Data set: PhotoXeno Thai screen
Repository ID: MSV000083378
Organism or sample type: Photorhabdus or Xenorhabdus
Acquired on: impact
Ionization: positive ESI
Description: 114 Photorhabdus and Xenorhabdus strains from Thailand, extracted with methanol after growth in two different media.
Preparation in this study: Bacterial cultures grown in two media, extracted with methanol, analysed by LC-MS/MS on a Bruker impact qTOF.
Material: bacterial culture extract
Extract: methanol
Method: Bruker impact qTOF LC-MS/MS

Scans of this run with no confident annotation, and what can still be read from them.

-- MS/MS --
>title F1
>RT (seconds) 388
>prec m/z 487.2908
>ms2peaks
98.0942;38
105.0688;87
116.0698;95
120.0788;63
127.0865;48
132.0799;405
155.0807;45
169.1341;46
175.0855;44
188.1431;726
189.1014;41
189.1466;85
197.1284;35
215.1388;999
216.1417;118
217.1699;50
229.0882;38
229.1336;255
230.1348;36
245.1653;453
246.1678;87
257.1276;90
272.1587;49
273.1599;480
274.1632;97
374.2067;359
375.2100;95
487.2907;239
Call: Ion C26H39N4O5+, likely [M+H]+ of C26H38N4O5; structure open.

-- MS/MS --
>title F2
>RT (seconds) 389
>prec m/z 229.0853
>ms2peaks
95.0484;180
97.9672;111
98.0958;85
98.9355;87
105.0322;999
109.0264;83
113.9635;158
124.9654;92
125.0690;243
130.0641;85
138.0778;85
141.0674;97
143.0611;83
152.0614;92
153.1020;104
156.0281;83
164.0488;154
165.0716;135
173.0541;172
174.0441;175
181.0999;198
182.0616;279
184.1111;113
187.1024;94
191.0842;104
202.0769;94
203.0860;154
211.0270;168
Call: Losses from the precursor: CH2O2 + H2O to 165.0716. Assigned ions: 141.0674 C11H9+, 109.0264 C6H5O2+, 105.0322 C7H5O+, 95.0484 C6H7O+. Tentative composition C14H13O3+. Some main peaks are unassigned, so the spectrum may be mixed.

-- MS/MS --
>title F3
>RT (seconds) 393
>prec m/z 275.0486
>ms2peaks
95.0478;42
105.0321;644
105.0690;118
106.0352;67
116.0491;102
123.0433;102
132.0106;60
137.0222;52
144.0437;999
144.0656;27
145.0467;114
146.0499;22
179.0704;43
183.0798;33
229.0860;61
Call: Ion C13H11N2O3S+, likely [M+H]+ of C13H10N2O3S; structure open. A better scan would help confirm this.
Possible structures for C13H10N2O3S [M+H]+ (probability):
12% Indolokine A4, O=C(C1=NC(C(=O)O)CS1)c1c[nH]c2ccccc12
88% none of these

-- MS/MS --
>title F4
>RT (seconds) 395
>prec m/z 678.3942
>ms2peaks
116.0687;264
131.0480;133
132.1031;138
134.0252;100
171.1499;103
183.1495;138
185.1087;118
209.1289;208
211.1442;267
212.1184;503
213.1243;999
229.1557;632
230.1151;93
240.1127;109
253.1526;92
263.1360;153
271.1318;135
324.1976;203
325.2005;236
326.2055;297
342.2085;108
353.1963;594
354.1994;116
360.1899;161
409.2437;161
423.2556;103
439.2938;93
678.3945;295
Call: Low-mass fragments fit 171.1499 C9H19N2O+, 116.0687 C5H10NO2+. Formula: undetermined. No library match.

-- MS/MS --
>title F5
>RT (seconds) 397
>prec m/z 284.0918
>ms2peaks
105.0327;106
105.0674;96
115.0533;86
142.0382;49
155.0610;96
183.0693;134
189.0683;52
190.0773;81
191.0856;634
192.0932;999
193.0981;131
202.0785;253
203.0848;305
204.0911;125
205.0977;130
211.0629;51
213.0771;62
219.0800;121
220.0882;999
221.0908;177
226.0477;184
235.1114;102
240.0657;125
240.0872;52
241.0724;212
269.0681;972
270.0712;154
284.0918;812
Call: Likely calcium adduct ion: CaC12H20O5+.

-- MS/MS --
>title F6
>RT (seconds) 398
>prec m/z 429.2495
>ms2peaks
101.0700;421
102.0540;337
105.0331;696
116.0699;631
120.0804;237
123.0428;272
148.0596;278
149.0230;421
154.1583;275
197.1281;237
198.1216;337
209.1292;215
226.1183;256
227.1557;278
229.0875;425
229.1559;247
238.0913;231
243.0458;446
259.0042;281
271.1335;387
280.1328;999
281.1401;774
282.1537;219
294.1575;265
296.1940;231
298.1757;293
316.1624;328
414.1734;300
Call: Ion C23H33N4O4+, likely [M+H]+ of C23H32N4O4; structure open. A better scan would help confirm this.

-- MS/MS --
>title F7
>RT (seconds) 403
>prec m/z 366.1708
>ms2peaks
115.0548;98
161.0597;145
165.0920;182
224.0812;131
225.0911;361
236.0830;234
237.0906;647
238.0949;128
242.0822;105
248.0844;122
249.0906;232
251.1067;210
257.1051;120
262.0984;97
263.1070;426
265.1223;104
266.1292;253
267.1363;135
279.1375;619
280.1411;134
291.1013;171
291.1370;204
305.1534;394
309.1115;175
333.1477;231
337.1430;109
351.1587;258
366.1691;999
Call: Likely metal adduct ion.

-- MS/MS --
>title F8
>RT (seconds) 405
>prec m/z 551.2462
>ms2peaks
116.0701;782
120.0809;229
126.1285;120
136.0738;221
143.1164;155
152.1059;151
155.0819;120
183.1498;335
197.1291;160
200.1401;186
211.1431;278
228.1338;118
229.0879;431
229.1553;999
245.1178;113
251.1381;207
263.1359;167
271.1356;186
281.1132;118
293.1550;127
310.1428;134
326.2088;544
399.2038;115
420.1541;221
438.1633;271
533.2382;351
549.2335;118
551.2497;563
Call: Losses from the precursor: H2O to 533.2382. Low-mass fragments fit 126.1285 C8H16N+, 116.0701 C5H10NO2+. Tentative formulas, best first: C29H35N4O7+ (100% of fragment height). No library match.

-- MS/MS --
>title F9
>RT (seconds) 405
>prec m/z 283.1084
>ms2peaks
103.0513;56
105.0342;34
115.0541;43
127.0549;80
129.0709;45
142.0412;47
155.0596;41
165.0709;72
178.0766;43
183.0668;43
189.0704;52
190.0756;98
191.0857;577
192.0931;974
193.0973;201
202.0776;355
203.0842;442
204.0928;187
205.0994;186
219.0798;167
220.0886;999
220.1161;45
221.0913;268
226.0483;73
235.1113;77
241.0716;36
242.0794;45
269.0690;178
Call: Likely calcium adduct ion: CaC12H21NO4+.

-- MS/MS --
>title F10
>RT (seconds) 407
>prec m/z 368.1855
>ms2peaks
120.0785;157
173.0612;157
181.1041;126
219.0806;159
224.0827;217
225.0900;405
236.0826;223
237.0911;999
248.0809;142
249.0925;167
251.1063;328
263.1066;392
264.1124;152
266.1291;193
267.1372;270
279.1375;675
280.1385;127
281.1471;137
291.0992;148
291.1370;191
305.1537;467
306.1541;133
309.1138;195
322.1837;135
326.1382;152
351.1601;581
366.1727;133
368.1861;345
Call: Losses from the precursor: NH3 to 351.1601, C3H6 to 326.1382, C3H9N to 309.1138. Tentative formulas, best first: C22H26NO4+ (96% of fragment height). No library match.

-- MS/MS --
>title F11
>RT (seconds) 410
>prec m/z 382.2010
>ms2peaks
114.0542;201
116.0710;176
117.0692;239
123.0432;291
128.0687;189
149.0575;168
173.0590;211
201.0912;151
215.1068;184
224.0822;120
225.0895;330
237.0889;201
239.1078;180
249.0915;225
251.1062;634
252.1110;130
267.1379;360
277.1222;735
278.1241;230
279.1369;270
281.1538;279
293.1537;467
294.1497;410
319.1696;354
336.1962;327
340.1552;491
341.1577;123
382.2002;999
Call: Losses from the precursor: C3H6 to 340.1552, CH2O2 to 336.1962. Tentative formulas, best first: C23H28NO4+ (96% of fragment height). Under C23H28NO4+: assigned ions: 340.1552 C20H22NO4+, 293.1537 C20H21O2+, 277.1222 C19H17O2+, 251.1062 C17H15O2+. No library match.

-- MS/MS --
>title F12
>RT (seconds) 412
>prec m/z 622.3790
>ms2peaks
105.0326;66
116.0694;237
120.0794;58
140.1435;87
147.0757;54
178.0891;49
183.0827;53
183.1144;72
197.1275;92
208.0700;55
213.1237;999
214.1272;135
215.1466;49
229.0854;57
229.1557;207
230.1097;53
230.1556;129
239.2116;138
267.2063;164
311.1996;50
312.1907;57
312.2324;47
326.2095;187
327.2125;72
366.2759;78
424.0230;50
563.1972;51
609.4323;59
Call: Low-mass fragments fit 140.1435 C9H18N+, 116.0694 C5H10NO2+. Formula: undetermined. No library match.

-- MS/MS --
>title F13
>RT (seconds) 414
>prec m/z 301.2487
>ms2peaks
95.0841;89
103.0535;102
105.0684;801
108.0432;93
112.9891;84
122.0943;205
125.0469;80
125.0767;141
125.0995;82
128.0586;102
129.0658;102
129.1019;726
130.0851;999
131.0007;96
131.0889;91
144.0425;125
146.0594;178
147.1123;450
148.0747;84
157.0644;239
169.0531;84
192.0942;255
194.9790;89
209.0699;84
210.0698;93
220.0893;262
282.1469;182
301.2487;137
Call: Tentatively Lys-C10:0, CCCCCCCCCC(=O)NC(CCCCN)C(=O)O or a related isomer (C16H32N2O3, [M+H]+). A better scan would help confirm this.
Possible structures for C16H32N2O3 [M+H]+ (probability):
48% Lys-C10:0, CCCCCCCCCC(=O)NC(CCCCN)C(=O)O
52% none of these

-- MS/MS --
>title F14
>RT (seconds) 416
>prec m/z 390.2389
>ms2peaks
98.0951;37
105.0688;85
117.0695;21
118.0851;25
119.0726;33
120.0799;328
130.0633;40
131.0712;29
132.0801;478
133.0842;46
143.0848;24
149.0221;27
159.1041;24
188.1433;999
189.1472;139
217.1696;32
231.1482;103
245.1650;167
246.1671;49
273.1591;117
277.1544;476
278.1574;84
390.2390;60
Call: Peaks explained: 273.1591 C16H21N2O2+, 245.1650 C15H21N2O+, 231.1482 C14H19N2O+, 188.1433 C13H18N+, 132.0801 C9H10N+, 105.0688 C8H9+. Tentative composition C21H32N3O4+.

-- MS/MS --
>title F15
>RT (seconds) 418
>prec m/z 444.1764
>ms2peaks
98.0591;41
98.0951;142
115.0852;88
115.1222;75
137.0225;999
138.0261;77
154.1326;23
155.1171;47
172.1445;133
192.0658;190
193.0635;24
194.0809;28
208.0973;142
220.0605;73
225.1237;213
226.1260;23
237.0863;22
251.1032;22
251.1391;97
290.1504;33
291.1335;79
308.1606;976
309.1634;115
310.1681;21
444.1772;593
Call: [M+H]+ of C22H25N3O7, probably Photobactin, CC1OC(c2cccc(O)c2O)=NC1C(=O)NCCCCNC(=O)c1cccc(O)c1O. Likely class: Benzene and substituted derivatives.
Possible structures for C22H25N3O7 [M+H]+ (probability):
76% Photobactin, CC1OC(c2cccc(O)c2O)=NC1C(=O)NCCCCNC(=O)c1cccc(O)c1O
24% none of these

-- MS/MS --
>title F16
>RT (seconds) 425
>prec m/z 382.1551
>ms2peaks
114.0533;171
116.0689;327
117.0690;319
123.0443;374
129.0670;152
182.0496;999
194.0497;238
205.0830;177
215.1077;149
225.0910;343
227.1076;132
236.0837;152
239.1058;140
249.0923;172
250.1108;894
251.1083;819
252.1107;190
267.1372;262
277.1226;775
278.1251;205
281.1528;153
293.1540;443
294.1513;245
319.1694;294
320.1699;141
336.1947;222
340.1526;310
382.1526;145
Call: Losses from the precursor: C5H8O4 to 250.1108. Tentative composition C16H24N5O4S+. A better scan would help confirm this.
Possible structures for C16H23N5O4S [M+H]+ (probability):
39% CSc1nc(NCC=C(C)C)c2ncn(C3OC(CO)C(O)C3O)c2n1
61% none of these

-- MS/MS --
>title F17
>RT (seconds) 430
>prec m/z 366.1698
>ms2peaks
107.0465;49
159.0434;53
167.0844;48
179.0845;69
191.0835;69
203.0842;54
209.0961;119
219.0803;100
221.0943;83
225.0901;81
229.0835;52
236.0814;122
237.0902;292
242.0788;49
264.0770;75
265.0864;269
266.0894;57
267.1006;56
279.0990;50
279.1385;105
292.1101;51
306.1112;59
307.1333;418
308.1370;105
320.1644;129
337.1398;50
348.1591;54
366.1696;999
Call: Losses from the precursor: H2O to 348.1591, CH2O2 to 320.1644. Tentative composition C22H24NO4+.

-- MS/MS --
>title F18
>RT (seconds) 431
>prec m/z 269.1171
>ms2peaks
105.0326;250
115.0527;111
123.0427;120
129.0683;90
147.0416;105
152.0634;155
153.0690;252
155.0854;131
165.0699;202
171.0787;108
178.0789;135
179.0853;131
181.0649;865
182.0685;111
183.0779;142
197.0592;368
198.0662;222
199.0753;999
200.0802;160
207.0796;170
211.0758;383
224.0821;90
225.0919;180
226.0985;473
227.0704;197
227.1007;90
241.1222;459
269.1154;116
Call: Losses from the precursor: CO to 241.1222, C3H6 to 227.0704. Ion C17H17O3+, likely [M+H]+ of C17H16O3; structure open.
Possible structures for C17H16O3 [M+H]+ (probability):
38% CC1=COC2=C(C)C(=O)C(=O)c3c(C(C)C)ccc1c32
15% CC1=C2OC=C(C(C)C)c3ccc(C)c(c32)C(=O)C1=O
47% none of these

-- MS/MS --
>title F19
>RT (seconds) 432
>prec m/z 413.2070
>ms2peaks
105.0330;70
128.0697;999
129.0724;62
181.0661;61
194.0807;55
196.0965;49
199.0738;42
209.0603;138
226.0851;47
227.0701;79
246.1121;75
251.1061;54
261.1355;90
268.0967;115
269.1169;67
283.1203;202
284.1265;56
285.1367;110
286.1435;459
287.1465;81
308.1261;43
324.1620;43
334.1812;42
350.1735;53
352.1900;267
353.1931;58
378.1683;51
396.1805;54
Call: Tentative composition C23H29N2O5+.
